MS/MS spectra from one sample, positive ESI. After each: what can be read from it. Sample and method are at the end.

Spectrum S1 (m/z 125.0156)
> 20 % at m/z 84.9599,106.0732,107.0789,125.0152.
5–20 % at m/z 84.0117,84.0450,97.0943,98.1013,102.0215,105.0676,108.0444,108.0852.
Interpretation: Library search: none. No formula scored well. Retention 2.8 min. Energy setting: 40.

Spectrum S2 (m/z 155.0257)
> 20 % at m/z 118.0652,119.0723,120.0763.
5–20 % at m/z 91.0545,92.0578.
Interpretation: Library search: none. No formula scored well. Fragments with one fitting formula: 91.0545 C7H7+. Commonly read as 91.0545 (benzyl or tropylium), though other structures fit. The spectrum may be mixed. Retention 2.8 min. Energy setting: 40.

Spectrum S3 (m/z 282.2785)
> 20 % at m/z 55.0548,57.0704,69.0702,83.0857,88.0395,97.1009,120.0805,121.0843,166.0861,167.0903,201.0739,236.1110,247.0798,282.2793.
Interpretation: Tentative composition C18H36NO+. Retention 2.8 min. Energy setting: 40.

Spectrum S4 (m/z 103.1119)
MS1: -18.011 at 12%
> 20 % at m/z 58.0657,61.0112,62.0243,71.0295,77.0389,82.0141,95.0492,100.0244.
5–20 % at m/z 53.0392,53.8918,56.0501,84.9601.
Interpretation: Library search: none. No formula scored well. Fragments with one fitting formula: 58.0657 C3H8N+. Retention 2.8 min. Energy setting: 40.

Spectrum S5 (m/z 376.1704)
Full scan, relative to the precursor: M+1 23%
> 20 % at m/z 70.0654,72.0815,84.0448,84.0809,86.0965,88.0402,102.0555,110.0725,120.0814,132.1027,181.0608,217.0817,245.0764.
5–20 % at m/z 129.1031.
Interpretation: Likely formula C15H25N3O8 ([M+H]+, ion C15H26N3O8+). Class: Polypeptides. Retention 2.8 min. Energy setting: 40.
Peak formulas, by exact mass: 70.0654: C4H8N+; 72.0815: C4H10N+; 84.0448: C4H6NO+; 84.0809: C5H10N+; 86.0965: C5H12N+; 88.0402: C3H6NO2+; 102.0555: C4H8NO2+; 120.0814: C8H10N+; 129.1031: C6H13N2O+; 132.1027: C6H14NO2+; 181.0608: C8H9N2O3+ loss of C7H17NO5; 217.0817: C8H13N2O5+ loss of C7H13NO3; 245.0764: C9H13N2O6+ loss of C6H13NO2
Candidates for C15H25N3O8 [M+H]+, with the chance of each: Asp-Glu-Ile, CCC(C)C(NC(=O)C(CCC(=O)O)NC(=O)C(N)CC(=O)O)C(=O)O: 0.12; Asp-Glu-Leu, CC(C)CC(NC(=O)C(CCC(=O)O)NC(=O)C(N)CC(=O)O)C(=O)O: 0.10; Glu-Asp-Leu, CC(C)CC(NC(=O)C(CC(=O)O)NC(=O)C(N)CCC(=O)O)C(=O)O: 0.03; not listed: 0.75

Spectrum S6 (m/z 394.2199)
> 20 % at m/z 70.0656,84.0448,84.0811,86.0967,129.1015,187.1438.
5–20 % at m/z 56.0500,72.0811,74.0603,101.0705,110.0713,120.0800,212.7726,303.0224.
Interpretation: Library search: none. No formula scored well. Fragments with one fitting formula: 110.0713 C5H8N3+, 101.0705 C4H9N2O+, 86.0967 C5H12N+, 84.0811 C5H10N+, 84.0448 C4H6NO+, 74.0603 C3H8NO+, 72.0811 C4H10N+, 70.0656 C4H8N+, 56.0500 C3H6N+. Commonly read as 86.0967 (leucine or isoleucine immonium), 84.0811 (lysine or pipecolate immonium), 84.0448 (glutamate or glutamine fragment), though other structures fit. Retention 2.9 min. Energy setting: 40.

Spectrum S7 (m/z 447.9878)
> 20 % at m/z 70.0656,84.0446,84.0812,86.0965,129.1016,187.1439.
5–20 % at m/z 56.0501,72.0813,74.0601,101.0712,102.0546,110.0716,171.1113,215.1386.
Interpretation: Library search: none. No formula scored well. Fragments with one fitting formula: 110.0716 C5H8N3+, 102.0546 C4H8NO2+, 101.0712 C4H9N2O+, 86.0965 C5H12N+, 84.0812 C5H10N+, 84.0446 C4H6NO+, 74.0601 C3H8NO+, 72.0813 C4H10N+, 70.0656 C4H8N+, 56.0501 C3H6N+. Commonly read as 86.0965 (leucine or isoleucine immonium), 84.0812 (lysine or pipecolate immonium), 84.0446 (glutamate or glutamine fragment), though other structures fit. The spectrum may be mixed. Retention 2.9 min. Energy setting: 40.

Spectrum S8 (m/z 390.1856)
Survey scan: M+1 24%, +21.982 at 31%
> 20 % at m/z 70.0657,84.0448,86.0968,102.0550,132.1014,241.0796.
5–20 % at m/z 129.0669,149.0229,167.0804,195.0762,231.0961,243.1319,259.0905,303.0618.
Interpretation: [M+H]+ of C16H27N3O8; a weak lead is Glu-Glu-Leu, CC(C)CC(NC(=O)C(CCC(=O)O)NC(=O)C(N)CCC(=O)O)C(=O)O or something close to it. Class: Polypeptides. Retention 2.9 min. Energy setting: 40.
Peak formulas, by exact mass: 70.0657: C4H8N+; 84.0448: C4H6NO+; 86.0968: C5H12N+; 102.0550: C4H8NO2+; 129.0669: C5H9N2O2+; 132.1014: C6H14NO2+; 149.0229: C8H5O3+; 195.0762: C9H11N2O3+ loss of C7H17NO5
Candidates for C16H27N3O8 [M+H]+, with the chance of each: Glu-Glu-Leu, CC(C)CC(NC(=O)C(CCC(=O)O)NC(=O)C(N)CCC(=O)O)C(=O)O: 0.34; Glu-Glu-Ile, CCC(C)C(NC(=O)C(CCC(=O)O)NC(=O)C(N)CCC(=O)O)C(=O)O: 0.10; not listed: 0.56

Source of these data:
Organism or sample type: Homo sapiens
Mass spectrometer: Thermo Orbitrap Exploris 120
Preparation in this study: 10 uL whole blood extracted with 90 uL cold 5:3:2 methanol:acetonitrile:water, vortexed, centrifuged; positive mode dried and resuspended in 0.1% formic acid. C18 reversed phase LC, Orbitrap full MS 65-975 m/z, 120,000 resolution.
Method: positive ion mode, C18
Material: whole blood
This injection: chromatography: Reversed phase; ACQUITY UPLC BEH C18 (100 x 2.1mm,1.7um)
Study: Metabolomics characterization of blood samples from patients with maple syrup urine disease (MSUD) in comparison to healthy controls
